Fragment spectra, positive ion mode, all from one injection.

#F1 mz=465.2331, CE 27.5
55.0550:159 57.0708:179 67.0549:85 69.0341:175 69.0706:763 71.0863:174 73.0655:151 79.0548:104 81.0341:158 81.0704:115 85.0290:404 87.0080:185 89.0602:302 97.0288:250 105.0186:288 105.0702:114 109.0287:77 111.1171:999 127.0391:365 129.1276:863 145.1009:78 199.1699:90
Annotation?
Likely formula C21H36O11 ([M+H]+, ion C21H37O11+).

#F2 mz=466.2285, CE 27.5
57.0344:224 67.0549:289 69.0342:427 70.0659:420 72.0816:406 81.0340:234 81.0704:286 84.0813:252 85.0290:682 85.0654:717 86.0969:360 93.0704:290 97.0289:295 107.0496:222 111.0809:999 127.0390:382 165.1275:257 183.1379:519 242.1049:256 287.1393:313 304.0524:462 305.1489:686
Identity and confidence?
Tentative composition C20H36NO11+.

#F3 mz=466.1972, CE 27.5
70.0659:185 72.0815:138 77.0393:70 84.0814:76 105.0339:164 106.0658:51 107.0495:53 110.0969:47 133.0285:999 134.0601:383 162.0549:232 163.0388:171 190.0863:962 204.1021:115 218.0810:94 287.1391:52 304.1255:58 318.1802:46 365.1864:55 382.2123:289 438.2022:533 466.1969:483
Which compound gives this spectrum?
Tentative composition C25H28N3O6+.

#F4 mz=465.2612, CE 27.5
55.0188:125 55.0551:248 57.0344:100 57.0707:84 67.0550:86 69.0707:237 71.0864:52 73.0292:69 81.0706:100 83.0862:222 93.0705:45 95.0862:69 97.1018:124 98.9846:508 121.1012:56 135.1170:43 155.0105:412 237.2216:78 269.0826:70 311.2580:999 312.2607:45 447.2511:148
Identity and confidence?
Probably LPG 16:1, C22H43O9P, as [M+H-H2O]+.

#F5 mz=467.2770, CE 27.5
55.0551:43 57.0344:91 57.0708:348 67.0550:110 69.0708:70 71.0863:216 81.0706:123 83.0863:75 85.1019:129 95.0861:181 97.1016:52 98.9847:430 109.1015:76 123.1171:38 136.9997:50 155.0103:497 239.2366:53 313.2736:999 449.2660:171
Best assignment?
Tentative composition C22H44O8P+. Class: Glycerophospholipids.

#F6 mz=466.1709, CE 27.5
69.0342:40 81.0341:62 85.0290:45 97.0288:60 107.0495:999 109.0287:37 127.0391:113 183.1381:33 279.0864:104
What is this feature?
[M+NH4]+ of C22H24O10; a weak lead is O=C(Cc1ccc(O)cc1)OC1C(O)C(O)C(O)C(O)C1OC(=O)Cc1ccc(O)cc1 or something close to it.

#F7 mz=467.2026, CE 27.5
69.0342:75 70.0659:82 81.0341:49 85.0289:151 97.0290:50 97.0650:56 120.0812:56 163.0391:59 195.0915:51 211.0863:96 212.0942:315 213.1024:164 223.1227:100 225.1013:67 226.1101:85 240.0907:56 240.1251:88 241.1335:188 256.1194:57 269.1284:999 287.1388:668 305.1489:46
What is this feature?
Neutral losses: C6H12O6 to 287.1388. Fragments with one fitting formula: 120.0812 C8H10N+, 97.0650 C6H9O+, 85.0289 C4H5O2+.

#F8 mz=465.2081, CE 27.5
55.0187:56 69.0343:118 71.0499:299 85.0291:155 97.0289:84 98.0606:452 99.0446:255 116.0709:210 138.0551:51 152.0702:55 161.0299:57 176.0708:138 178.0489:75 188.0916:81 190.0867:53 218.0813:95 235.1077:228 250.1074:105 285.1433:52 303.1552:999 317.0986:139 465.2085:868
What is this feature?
[M+H]+ of C19H32N2O11; a weak lead is COC1=C(NC(CCC(N)=O)COC2OC(CO)C(O)C(O)C2O)CC(O)(CO)CC1=O or something close to it.
Structure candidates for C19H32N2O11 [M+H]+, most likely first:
  COC1=C(NC(CCC(N)=O)COC2OC(CO)C(O)C(O)C2O)CC(O)(CO)CC1=O (26%)
  COC1=C(NC(CCC(N)=O)COC2C(CO)OC(O)C(O)C2O)CC(O)(CO)CC1=O (13%)
  none of these (61%)

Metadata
Species named by the depositors: Taraxacum mongolicum
MS platform: Q Exactive
Data set: Reference metabolome of Taraxacum mongolicum, several tissues, redundant spectra removed
